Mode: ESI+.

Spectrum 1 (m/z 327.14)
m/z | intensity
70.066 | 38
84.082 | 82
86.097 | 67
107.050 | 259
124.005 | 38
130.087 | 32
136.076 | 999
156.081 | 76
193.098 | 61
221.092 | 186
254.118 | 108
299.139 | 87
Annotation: Small ions: 86.097 C5H12N+, 84.082 C5H10N+. Elutes at 10.7 min.

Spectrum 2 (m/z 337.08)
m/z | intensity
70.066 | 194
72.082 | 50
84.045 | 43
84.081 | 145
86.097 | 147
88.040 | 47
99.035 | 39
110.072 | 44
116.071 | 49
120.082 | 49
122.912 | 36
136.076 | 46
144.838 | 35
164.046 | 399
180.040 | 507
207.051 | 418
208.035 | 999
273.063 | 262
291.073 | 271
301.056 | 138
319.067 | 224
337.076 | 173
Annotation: Small ions: 86.097 C5H12N+, 84.081 C5H10N+, 72.082 C4H10N+, 70.066 C4H8N+. Possible markers: 70.066 (proline immonium). Elutes at 10.4 min.

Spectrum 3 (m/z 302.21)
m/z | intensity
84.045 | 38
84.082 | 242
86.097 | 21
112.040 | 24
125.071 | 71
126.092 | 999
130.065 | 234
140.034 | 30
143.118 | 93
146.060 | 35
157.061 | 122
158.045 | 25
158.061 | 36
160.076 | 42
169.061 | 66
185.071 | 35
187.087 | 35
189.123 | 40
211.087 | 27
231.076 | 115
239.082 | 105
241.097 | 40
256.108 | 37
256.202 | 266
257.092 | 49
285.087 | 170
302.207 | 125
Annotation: Small ions: 84.082 C5H10N+. Possible markers: 84.082 (lysine or pipecolate immonium). Elutes at 10.5 min.

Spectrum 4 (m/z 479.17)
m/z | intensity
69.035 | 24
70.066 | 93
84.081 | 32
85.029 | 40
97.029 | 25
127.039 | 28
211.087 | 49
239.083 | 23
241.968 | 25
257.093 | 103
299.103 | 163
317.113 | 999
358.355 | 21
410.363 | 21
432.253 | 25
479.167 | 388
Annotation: Small ions: 70.066 C4H8N+. Elutes at 10.3 min.

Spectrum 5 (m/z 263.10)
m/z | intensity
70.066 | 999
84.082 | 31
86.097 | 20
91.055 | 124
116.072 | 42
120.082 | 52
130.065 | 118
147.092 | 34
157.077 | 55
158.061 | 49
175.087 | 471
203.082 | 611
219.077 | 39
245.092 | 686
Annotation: Small ions: 120.082 C8H10N+, 91.055 C7H7+, 70.066 C4H8N+. Possible markers: 70.066 (proline immonium). Elutes at 10.6 min.

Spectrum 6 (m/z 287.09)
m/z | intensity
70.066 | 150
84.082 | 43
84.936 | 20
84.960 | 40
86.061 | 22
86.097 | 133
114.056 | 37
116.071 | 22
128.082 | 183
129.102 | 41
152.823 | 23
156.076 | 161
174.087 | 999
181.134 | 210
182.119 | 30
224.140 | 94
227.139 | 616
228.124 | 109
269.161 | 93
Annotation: Small ions: 86.097 C5H12N+, 70.066 C4H8N+. Possible markers: 70.066 (proline immonium). Elutes at 11.1 min.

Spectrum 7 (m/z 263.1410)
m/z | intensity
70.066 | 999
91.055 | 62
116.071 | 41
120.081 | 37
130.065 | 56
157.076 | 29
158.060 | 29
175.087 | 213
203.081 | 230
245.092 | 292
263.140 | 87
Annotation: Small ions: 91.055 C7H7+, 70.066 C4H8N+. Possible markers: 70.066 (proline immonium). Elutes at 10.6 min.

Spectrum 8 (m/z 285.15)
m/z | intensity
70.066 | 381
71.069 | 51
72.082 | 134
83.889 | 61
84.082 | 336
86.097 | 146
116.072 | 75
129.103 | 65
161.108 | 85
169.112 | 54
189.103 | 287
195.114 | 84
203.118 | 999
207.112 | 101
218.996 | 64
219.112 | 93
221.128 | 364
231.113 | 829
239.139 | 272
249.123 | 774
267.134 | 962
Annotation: Small ions: 86.097 C5H12N+, 84.082 C5H10N+, 72.082 C4H10N+, 70.066 C4H8N+. Possible markers: 84.082 (lysine or pipecolate immonium), 70.066 (proline immonium). Elutes at 10.3 min.

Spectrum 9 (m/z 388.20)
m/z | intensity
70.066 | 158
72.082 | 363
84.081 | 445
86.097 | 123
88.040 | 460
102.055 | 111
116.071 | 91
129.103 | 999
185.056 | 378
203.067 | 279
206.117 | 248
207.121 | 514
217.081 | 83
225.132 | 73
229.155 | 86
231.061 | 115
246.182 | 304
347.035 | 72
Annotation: Small ions: 116.071 C5H10NO2+, 102.055 C4H8NO2+, 88.040 C3H6NO2+, 86.097 C5H12N+, 84.081 C5H10N+, 72.082 C4H10N+, 70.066 C4H8N+. Possible markers: 84.081 (lysine or pipecolate immonium), 70.066 (proline immonium). Elutes at 11.3 min.

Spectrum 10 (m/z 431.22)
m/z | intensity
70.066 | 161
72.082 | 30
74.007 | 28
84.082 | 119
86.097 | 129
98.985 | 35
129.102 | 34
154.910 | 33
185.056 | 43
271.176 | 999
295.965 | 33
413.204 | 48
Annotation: Small ions: 86.097 C5H12N+, 84.082 C5H10N+, 70.066 C4H8N+. Possible markers: 70.066 (proline immonium). Elutes at 10.3 min.

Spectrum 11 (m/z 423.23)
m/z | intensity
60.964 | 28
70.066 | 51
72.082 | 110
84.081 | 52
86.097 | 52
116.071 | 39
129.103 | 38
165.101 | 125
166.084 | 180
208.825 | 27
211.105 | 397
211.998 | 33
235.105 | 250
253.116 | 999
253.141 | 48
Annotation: Small ions: 86.097 C5H12N+, 84.081 C5H10N+, 72.082 C4H10N+, 70.066 C4H8N+. Elutes at 10.4 min.

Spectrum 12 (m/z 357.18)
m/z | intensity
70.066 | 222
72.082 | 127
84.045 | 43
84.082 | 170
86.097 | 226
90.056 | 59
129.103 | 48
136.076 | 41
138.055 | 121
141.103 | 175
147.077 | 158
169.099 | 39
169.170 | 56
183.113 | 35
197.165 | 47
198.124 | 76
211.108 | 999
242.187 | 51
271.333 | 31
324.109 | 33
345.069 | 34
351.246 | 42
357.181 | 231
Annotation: Small ions: 169.170 C10H21N2+, 90.056 C3H8NO2+, 86.097 C5H12N+, 84.082 C5H10N+, 72.082 C4H10N+, 70.066 C4H8N+. Possible markers: 86.097 (leucine or isoleucine immonium), 84.082 (lysine or pipecolate immonium), 70.066 (proline immonium). Elutes at 10.4 min.

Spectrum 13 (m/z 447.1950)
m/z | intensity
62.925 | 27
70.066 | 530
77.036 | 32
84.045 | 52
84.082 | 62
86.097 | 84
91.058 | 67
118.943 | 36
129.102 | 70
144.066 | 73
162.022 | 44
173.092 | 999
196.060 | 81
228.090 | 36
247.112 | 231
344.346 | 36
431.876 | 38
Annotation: Small ions: 86.097 C5H12N+, 84.082 C5H10N+, 84.045 C4H6NO+, 70.066 C4H8N+. Possible markers: 70.066 (proline immonium). Elutes at 10.7 min.

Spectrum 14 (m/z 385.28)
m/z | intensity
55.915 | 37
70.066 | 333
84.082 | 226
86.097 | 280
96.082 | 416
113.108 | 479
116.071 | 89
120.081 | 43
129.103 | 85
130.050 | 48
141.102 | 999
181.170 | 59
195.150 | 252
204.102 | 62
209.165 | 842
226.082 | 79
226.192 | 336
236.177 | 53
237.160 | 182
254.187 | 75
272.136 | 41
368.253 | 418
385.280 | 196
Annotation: Small ions: 116.071 C5H10NO2+, 113.108 C6H13N2+, 96.082 C6H10N+, 86.097 C5H12N+, 84.082 C5H10N+, 70.066 C4H8N+. Possible markers: 86.097 (leucine or isoleucine immonium), 84.082 (lysine or pipecolate immonium), 70.066 (proline immonium). Elutes at 11.3 min.

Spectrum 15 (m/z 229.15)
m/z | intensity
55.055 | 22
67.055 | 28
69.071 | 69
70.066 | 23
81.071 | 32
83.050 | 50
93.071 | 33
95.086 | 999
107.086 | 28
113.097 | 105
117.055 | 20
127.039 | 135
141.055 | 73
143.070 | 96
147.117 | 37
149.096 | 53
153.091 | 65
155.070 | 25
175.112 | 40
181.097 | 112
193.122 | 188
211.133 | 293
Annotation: Not annotated. Elutes at 10.9 min.

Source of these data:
Species: Streptomyces coelicolor
Acquired on: Diones UltiMate 3000
Study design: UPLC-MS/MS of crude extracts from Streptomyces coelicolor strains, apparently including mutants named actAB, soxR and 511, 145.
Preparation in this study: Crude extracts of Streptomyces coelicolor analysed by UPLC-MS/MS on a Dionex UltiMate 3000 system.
Project: Streptomyces data August 2019
